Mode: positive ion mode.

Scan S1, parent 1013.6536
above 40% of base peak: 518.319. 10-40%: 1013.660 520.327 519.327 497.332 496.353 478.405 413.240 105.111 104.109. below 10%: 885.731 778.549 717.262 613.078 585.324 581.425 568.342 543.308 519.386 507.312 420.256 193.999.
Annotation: Likely the lipid LPC 16:0 (C24H50NO7P, [2M+Na]+). Another ion of the same compound would help confirm this. Observed at 6.7 min.

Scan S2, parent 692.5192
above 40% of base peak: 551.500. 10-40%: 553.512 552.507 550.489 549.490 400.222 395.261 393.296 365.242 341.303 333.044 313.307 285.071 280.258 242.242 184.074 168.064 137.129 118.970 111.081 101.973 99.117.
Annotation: Best ion formula, uncertain: C37H75NO8P+. Observed at 7.5 min.
Peaks: m/z 99.117 C7H15+; m/z 111.081 C7H11O+; m/z 184.074 C5H15NO4P+; m/z 341.303 C21H41O3+; m/z 549.490 C35H65O4+; m/z 551.500 C35H67O4+

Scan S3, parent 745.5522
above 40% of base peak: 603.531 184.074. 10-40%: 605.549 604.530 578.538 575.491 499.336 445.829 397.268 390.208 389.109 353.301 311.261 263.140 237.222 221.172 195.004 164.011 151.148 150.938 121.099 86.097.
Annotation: Best ion formula, uncertain: C40H78N2O8P+. Likely class: Glycerophospholipids. Observed at 8.0 min.
Peaks: m/z 86.097 C5H12N+; m/z 151.148 C11H19+; m/z 164.011 C4H7NO4P+; m/z 184.074 C5H15NO4P+; m/z 237.222 C16H29O+; m/z 604.530 C38H70NO4+

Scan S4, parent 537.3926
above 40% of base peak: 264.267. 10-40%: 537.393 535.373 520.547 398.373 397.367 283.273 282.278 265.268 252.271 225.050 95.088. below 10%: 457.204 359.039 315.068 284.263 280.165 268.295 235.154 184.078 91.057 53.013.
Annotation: Small ions: 53.013 C2HN2+. Observed at 9.0 min.

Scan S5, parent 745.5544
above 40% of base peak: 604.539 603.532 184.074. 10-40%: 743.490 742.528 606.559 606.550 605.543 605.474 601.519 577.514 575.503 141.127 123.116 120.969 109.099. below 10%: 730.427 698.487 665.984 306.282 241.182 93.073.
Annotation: Best ion formula, uncertain: C40H78N2O8P+. A better scan would help confirm this. Observed at 9.4 min.

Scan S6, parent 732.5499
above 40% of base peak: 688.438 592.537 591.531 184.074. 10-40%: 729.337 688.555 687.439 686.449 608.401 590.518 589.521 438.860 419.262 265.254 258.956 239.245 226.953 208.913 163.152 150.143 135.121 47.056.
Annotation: Best ion formula, uncertain: C40H79NO8P+. Observed at 13.2 min.

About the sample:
Source given for the study: Homo sapiens
Mass spectrometer: maXis
Study design: Cystic fibrosis bacterial and fungal isolates were grown in artificial sputum medium in plate format and profiled by LC-MS/MS. The design is a collection of isolates with blanks and mixed-culture controls, not a designed comparison.
Preparation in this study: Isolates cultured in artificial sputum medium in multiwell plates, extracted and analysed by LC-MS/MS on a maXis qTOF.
Material: culture
Medium: artificial sputum medium
Dataset: CF Strains ASM Media
Tags: Cystic Fibrosis, isolates, pathogen
